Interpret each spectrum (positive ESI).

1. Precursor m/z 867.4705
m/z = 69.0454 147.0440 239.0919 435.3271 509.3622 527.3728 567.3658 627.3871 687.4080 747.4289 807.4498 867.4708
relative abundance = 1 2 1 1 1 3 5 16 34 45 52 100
label = - - - - - - [C33H52NaO6+] [C35H56NaO8+] [C37H60NaO10+ (C6H12O6 lost)] - [C41H68NaO14+ (C2H4O2 lost)] [C43H72NaO16+ precursor]
ID: Ion formula probably C43H72NaO16+. RT = 496 s

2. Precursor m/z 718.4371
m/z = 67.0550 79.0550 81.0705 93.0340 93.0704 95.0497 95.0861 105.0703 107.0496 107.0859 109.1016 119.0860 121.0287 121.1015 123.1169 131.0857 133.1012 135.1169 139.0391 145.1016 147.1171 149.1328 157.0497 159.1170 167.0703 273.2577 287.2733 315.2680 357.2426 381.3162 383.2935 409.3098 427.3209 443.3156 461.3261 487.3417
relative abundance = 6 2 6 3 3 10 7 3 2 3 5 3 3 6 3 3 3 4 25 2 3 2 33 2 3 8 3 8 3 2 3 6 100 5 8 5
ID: By mass alone: 139.0391 C7H7O3+, 121.1015 C9H13+, 109.1016 C8H13+, 95.0861 C7H11+, 95.0497 C6H7O+, 81.0705 C6H9+, 67.0550 C5H7+. RT = 498 s

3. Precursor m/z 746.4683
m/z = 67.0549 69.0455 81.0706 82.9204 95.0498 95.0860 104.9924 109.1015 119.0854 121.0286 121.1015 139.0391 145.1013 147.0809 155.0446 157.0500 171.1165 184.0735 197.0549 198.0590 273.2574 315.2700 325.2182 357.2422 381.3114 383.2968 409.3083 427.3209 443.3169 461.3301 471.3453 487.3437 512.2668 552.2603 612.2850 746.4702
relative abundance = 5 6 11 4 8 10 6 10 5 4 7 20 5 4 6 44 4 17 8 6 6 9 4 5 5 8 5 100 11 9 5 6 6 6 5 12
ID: Ion formula probably C38H68NO13+. This ion alone may not settle the call. RT = 499 s

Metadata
Organism: Betula populifolia
MS platform: Orbitrap Fusion
Study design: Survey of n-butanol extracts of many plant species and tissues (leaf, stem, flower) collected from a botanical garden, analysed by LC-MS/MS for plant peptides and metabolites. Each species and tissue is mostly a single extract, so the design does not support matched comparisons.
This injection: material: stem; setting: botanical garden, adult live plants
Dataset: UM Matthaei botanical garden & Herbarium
Keywords: Plant peptides
MassIVE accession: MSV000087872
